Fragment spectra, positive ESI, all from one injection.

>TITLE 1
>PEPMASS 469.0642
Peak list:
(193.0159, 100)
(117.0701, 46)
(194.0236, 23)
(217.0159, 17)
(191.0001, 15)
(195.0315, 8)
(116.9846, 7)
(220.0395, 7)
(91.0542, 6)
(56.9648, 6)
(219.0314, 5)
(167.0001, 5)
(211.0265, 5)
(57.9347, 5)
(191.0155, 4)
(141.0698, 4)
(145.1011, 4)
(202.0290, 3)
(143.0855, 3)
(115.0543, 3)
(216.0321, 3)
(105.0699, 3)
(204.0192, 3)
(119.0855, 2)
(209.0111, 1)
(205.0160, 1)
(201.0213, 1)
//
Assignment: Small ions: 117.0701 C9H9+, 91.0542 C7H7+. No confident formula. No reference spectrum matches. CE 80.

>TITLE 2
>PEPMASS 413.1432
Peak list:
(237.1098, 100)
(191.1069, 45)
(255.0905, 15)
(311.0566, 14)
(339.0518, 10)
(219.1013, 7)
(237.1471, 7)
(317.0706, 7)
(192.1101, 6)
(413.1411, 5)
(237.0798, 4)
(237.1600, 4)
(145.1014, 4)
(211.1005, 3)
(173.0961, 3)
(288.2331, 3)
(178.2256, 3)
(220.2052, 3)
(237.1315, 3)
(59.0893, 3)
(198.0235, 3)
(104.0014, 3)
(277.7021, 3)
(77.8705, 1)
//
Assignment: Ion formula probably C19H25O10+. CE 30.

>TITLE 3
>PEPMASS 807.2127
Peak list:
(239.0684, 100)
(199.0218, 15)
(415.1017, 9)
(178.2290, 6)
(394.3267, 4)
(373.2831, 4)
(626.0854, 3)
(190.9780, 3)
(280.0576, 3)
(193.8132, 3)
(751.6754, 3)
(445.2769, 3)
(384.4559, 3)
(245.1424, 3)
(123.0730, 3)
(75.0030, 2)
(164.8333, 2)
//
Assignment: Ion formula probably C38H40NaO18+. This scan alone may not settle the call. Confidence 0.80. CE 30.
Assigned peaks: 199.0218: C6H8NaO6+; 239.0684: C13H12NaO3+; 415.1017: C19H20NaO9+
Possible structures for C19H20O9 [2M+Na]+ (probability): 11% O=C(O)C1OC(OCCC=Cc2cc3ccccc3c(=O)o2)C(O)C(O)C1O; 7% CCC=Cc1cc2ccc(OC3OC(C(=O)O)C(O)C(O)C3O)cc2c(=O)o1; 5% CCC=Cc1cc2cc(OC3OC(C(=O)O)C(O)C(O)C3O)ccc2c(=O)o1; 77% none of these

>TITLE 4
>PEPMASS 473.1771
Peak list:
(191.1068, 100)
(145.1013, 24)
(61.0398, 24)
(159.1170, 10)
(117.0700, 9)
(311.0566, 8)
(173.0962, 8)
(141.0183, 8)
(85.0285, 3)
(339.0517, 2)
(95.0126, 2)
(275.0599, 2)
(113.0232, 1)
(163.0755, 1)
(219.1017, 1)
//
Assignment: Ion formula probably C24H34KO5S+. Another ion of the same compound would help confirm this. Confidence 0.68. CE 50.
Assigned peaks: 117.0700: C9H9+; 141.0183: C6H5O4+; 145.1013: C11H13+; 159.1170: C12H15+; 173.0962: C12H13O+; 191.1068: C12H15O2+

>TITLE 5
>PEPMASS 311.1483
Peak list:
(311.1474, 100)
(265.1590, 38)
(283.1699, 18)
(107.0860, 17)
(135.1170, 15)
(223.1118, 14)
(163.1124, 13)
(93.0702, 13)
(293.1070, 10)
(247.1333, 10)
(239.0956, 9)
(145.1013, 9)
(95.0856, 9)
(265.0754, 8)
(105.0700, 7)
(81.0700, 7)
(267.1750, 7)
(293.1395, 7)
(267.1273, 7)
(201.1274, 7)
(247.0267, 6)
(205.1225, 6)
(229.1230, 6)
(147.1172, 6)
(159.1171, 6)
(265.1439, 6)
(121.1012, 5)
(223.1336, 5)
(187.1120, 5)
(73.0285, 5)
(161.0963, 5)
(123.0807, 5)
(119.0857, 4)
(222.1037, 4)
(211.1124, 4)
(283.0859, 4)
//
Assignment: Mass differences fit CH2O2 to 265.1439, CH2O2 + H2O to 247.1333, C6H8O6 to 135.1170. Small ions: 163.1124 C11H15O+, 159.1171 C12H15+, 147.1172 C11H15+, 145.1013 C11H13+, 135.1170 C10H15+, 123.0807 C8H11O+, 121.1012 C9H13+, 119.0857 C9H11+, 107.0860 C8H11+, 105.0700 C8H9+, 95.0856 C7H11+, 93.0702 C7H9+, 81.0700 C6H9+, 73.0285 C3H5O2+. No confident formula. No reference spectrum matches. CE 30.

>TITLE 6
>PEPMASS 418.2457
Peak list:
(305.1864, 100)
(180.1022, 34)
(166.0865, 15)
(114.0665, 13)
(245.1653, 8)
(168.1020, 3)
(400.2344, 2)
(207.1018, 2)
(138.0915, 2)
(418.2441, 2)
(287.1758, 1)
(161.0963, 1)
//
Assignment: Ion formula probably C21H32N5O4+. Confidence 0.74. CE 25.
Assigned peaks: 114.0665: C4H8N3O+; 166.0865: C9H12NO2+; 180.1022: C10H14NO2+; 245.1653: C15H21N2O+; 305.1864: C17H25N2O3+; 418.2441: C21H32N5O4+ (precursor)

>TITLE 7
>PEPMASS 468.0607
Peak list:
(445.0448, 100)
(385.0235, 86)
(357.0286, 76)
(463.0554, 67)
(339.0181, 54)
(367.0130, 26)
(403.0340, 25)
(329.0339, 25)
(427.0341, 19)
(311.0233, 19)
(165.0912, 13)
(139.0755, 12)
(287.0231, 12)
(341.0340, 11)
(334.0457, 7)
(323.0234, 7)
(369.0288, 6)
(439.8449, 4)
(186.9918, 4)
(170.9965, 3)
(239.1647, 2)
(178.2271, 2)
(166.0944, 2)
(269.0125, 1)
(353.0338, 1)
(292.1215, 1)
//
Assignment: Mass differences fit C5H7NO3 to 339.0181. Small ions: 165.0912 C10H13O2+, 139.0755 C8H11O2+. No confident formula. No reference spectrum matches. CE 20.

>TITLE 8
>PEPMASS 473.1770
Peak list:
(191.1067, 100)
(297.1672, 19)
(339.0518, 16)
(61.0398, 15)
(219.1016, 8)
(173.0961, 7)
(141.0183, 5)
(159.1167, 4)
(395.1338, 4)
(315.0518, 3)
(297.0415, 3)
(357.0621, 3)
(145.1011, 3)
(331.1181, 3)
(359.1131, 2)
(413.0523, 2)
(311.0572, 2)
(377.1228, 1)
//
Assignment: Ion formula probably C24H34KO5S+. Another ion of the same compound would help confirm this. Confidence 0.74. CE 30.
Assigned peaks: 141.0183: C6H5O4+; 173.0961: C12H13O+; 191.1067: C12H15O2+; 219.1016: C13H15O3+; 297.1672: C20H25S+

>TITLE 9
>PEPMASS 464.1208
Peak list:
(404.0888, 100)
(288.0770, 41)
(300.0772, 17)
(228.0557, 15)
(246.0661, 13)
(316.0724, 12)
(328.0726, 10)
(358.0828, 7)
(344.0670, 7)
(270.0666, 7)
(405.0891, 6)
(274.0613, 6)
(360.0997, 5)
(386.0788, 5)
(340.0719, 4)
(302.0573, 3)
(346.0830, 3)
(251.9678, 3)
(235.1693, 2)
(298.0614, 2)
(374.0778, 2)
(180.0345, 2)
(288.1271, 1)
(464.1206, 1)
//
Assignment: No confident formula. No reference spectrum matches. CE 25.

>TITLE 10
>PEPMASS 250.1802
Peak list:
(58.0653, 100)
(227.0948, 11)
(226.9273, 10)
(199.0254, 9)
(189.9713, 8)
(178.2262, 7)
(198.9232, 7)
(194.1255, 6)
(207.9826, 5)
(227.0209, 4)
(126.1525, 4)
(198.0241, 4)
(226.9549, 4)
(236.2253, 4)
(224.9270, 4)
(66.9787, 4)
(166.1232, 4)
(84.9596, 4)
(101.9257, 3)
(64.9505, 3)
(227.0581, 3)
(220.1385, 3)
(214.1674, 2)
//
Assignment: C15H24NO2+; most likely C15H23NO2 as [M+H]+. No structure assigned. Confidence 0.82. CE 30.
Assigned peaks: 58.0653: C3H8N+
Possible structures for C15H23NO2 [M+H]+ (probability): 44% N,O-Desmethyltramadol, CN(C)CC1CCCCC1(O)c1cccc(O)c1; 3% COc1cccc(C2(O)CCCC2CN(C)C)c1; 53% none of these

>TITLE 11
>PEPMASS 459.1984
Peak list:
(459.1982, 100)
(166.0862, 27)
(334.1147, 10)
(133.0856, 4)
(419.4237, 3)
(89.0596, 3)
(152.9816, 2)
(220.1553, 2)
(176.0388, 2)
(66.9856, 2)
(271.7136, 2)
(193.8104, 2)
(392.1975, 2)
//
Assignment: Ion formula probably C20H31N2O10+. This scan alone may not settle the call. Confidence 0.70. CE 10.
Assigned peaks: 89.0596: C4H9O2+; 133.0856: C6H13O3+; 166.0862: C9H12NO2+; 220.1553: C10H22NO4+; 334.1147: C13H20NO9+; 459.1982: C20H31N2O10+ (precursor)

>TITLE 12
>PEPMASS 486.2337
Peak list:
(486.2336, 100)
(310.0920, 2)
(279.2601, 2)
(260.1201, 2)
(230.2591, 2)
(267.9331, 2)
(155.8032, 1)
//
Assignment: Composition C23H36NO10+; not identified further. This scan alone may not settle the call. CE 10.

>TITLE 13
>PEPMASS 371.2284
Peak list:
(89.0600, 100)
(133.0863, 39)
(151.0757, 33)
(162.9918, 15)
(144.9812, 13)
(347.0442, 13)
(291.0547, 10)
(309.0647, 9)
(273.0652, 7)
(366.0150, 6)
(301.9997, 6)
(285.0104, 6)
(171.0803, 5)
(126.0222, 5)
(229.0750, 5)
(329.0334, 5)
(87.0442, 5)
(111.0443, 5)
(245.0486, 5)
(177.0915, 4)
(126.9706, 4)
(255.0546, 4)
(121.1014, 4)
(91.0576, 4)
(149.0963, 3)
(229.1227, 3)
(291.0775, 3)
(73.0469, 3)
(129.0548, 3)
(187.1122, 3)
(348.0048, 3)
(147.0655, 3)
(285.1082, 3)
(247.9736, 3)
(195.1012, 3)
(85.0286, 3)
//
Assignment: [M+H]+ of C16H34O9; probably Octaethylene glycol, OCCOCCOCCOCCOCCOCCOCCOCCO or a near isomer. Confidence 0.79. CE 30.
Assigned peaks: 87.0442: C4H7O2+; 89.0600: C4H9O2+; 111.0443: C6H7O2+; 133.0863: C6H13O3+; 151.0757: C9H11O2+; 171.0803: C12H11O+; 177.0915: C11H13O2+
Possible structures for C16H34O9 [M+H]+ (probability): 30% Octaethylene glycol, OCCOCCOCCOCCOCCOCCOCCOCCO; 70% none of these

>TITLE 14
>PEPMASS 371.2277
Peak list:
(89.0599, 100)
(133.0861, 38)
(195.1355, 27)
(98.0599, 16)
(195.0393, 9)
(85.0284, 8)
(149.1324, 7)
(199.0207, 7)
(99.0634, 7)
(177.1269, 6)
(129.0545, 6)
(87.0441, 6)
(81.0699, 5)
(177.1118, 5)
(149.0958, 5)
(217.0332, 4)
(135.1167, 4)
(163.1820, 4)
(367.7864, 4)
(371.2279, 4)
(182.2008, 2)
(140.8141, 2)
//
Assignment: Tentatively Octaethylene glycol, OCCOCCOCCOCCOCCOCCOCCOCCO (C16H34O9, [M+H]+). Confidence 0.54. CE 30.
Assigned peaks: 81.0699: C6H9+; 85.0284: C4H5O2+; 87.0441: C4H7O2+; 89.0599: C4H9O2+; 129.0545: C6H9O3+; 133.0861: C6H13O3+; 135.1167: C10H15+; 149.0958: C10H13O+; 149.1324: C11H17+; 177.1118: C8H17O4+; 177.1269: C12H17O+; 371.2279: C16H35O9+ (precursor)
Possible structures for C16H34O9 [M+H]+ (probability): 54% Octaethylene glycol, OCCOCCOCCOCCOCCOCCOCCOCCO; 46% none of these

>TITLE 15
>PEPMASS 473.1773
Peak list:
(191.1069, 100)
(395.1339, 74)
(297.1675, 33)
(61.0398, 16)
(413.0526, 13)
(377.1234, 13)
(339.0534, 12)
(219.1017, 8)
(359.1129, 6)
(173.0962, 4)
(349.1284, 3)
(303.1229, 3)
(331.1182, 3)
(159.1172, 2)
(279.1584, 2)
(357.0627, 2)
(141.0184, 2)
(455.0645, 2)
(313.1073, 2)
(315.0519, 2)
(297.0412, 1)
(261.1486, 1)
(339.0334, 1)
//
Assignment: Ion formula probably C24H34KO5S+. Another ion of the same compound would help confirm this. Confidence 0.55. CE 20.
Assigned peaks: 191.1069: C12H15O2+; 219.1017: C13H15O3+; 297.1675: C20H25S+

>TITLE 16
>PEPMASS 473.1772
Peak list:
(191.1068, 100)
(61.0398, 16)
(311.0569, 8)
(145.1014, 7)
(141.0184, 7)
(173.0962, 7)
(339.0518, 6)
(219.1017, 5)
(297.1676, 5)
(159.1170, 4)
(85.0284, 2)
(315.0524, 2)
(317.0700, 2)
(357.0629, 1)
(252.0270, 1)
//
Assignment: Ion formula probably C24H34KO5S+. Another ion of the same compound would help confirm this. Confidence 0.69. CE 40.
Assigned peaks: 141.0184: C6H5O4+; 145.1014: C11H13+; 159.1170: C12H15+; 173.0962: C12H13O+; 191.1068: C12H15O2+; 219.1017: C13H15O3+; 297.1676: C20H25S+

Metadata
Source given for the study: Homo sapiens
Dataset: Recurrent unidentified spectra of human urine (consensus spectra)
